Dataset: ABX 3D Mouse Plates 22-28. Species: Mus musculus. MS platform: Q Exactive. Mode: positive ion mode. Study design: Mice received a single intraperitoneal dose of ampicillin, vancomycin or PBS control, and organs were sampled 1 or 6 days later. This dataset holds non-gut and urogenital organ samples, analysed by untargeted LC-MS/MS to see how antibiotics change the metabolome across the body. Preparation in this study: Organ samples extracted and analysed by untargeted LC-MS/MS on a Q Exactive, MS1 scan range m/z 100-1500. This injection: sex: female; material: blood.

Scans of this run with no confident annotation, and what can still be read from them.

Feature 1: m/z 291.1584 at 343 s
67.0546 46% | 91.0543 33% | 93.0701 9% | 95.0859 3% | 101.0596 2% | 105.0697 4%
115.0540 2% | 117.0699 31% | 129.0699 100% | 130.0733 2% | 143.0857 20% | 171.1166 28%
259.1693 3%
C17H23O4+; most likely C17H22O4 as [M+H]+. No structure assigned.
Peak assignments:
67.0546 C5H7+
91.0543 C7H7+
93.0701 C7H9+
117.0699 C9H9+
129.0699 C10H9+
143.0857 C11H11+
171.1166 C13H15+
Possible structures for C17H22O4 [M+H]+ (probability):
[(Z)-5-acetyloxy-7-phenylhept-2-enyl] acetate, CC(=O)OCC=CCC(CCc1ccccc1)OC(C)=O (0.10)
none of these (0.90)

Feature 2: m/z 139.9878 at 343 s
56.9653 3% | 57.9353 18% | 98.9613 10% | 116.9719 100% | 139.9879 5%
Reads as inorganic or metal-containing ion.

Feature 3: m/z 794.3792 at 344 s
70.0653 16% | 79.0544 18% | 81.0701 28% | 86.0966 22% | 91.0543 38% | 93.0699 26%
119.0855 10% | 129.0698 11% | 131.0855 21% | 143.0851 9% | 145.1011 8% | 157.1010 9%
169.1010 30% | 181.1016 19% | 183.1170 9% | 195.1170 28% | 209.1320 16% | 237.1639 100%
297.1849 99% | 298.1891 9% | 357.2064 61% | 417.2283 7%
By mass alone: 169.1010 C13H13+, 157.1010 C12H13+, 145.1011 C11H13+, 143.0851 C11H11+, 131.0855 C10H11+, 129.0698 C10H9+, 119.0855 C9H11+, 93.0699 C7H9+, 91.0543 C7H7+, 86.0966 C5H12N+, 81.0701 C6H9+, 79.0544 C6H7+, 70.0653 C4H8N+. Possible markers: 91.0543 (benzyl or tropylium), 86.0966 (leucine or isoleucine immonium), 70.0653 (proline immonium). No formula scored well. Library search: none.

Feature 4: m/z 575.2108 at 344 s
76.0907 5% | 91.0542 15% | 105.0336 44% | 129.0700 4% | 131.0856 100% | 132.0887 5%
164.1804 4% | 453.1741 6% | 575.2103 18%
By mass alone: 131.0856 C10H11+, 91.0542 C7H7+. Candidate ion formulas, none certain: C29H35O12+ (79% of fragment height); C22H40O15P+ (79% of fragment height); C33H37O5P2+ (79% of fragment height). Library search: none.

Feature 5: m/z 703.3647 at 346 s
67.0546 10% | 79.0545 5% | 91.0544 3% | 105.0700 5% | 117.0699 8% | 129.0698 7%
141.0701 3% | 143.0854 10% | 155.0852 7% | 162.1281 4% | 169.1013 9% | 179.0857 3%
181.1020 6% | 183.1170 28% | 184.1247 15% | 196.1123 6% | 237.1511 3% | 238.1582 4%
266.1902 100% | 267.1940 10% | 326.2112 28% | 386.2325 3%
By mass alone: 169.1013 C13H13+, 155.0852 C12H11+, 143.0854 C11H11+, 129.0698 C10H9+, 117.0699 C9H9+, 79.0545 C6H7+, 67.0546 C5H7+. No formula scored well. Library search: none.

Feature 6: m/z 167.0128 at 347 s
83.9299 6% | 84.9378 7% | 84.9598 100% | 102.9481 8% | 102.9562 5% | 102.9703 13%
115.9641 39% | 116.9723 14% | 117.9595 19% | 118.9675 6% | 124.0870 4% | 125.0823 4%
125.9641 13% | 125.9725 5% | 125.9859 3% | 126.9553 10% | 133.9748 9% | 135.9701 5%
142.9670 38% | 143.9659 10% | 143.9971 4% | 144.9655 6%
Reads as inorganic or metal-containing ion.

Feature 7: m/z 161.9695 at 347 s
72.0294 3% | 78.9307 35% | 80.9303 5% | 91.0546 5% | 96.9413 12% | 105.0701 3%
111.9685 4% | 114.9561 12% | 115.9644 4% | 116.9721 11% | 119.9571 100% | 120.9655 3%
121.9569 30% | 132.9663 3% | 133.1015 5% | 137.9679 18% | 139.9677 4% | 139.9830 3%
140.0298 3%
Reads as inorganic or metal-containing ion.

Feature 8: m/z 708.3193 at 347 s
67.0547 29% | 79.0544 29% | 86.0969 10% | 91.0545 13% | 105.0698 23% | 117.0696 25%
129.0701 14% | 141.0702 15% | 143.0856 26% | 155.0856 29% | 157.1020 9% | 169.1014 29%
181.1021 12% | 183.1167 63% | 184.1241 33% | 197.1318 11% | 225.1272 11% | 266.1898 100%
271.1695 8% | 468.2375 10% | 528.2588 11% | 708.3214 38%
By mass alone: 169.1014 C13H13+, 155.0856 C12H11+, 143.0856 C11H11+, 141.0702 C11H9+, 129.0701 C10H9+, 117.0696 C9H9+, 105.0698 C8H9+, 91.0545 C7H7+, 86.0969 C5H12N+, 79.0544 C6H7+, 67.0547 C5H7+. No formula scored well. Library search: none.

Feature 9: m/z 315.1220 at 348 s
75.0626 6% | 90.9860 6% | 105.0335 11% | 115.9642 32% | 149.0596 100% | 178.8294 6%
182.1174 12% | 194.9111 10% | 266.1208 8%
[M+H]+ of C18H18O5; best candidate, uncertain: Diethylene glycol dibenzoate, O=C(OCCOCCOC(=O)c1ccccc1)c1ccccc1.
Peak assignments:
105.0335 C7H5O+
149.0596 C9H9O2+
Possible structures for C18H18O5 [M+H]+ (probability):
Diethylene glycol dibenzoate, O=C(OCCOCCOC(=O)c1ccccc1)c1ccccc1 (0.51)
none of these (0.49)

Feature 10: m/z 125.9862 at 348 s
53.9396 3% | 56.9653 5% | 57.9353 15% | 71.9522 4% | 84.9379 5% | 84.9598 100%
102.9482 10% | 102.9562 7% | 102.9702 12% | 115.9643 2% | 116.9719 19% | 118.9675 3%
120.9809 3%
Reads as inorganic or metal-containing ion.

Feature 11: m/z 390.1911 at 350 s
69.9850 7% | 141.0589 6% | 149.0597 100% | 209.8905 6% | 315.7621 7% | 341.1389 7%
Tentative composition C21H28NO6+.
Peak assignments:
149.0597 C9H9O2+
341.1389 C20H21O5+
Possible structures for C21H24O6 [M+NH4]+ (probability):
CCC(OC(C)=O)c1ccc(OCc2ccc(C(=O)OC)cc2)c(OC)c1 (0.12)
none of these (0.88)

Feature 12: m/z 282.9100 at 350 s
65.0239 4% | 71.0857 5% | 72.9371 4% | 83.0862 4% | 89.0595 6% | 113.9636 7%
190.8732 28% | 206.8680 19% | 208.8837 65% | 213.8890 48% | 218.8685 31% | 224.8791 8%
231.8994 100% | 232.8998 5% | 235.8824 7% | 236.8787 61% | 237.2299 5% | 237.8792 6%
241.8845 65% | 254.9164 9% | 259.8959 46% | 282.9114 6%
Reads as inorganic or metal-containing ion.

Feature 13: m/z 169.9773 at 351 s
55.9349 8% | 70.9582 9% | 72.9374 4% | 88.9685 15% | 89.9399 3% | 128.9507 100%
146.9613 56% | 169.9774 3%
Reads as inorganic or metal-containing ion.

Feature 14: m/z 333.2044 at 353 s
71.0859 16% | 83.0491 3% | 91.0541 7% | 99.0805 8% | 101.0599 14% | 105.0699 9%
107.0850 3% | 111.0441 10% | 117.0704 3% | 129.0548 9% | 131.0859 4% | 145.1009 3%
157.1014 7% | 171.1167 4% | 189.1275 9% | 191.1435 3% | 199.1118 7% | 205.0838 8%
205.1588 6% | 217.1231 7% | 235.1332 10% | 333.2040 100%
By mass alone: 171.1167 C13H15+, 157.1014 C12H13+, 145.1009 C11H13+, 131.0859 C10H11+, 129.0548 C6H9O3+, 117.0704 C9H9+, 111.0441 C6H7O2+, 107.0850 C8H11+, 105.0699 C8H9+, 101.0599 C5H9O2+, 99.0805 C6H11O+, 91.0541 C7H7+, 83.0491 C5H7O+, 71.0859 C5H11+. Possible markers: 91.0541 (benzyl or tropylium). No formula scored well. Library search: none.

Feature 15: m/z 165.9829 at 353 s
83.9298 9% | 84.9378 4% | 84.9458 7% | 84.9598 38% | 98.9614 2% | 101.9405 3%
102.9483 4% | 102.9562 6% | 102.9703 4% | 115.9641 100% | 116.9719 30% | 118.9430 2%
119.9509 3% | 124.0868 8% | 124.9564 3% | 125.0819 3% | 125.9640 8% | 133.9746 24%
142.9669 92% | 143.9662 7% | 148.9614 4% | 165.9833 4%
Reads as inorganic or metal-containing ion.
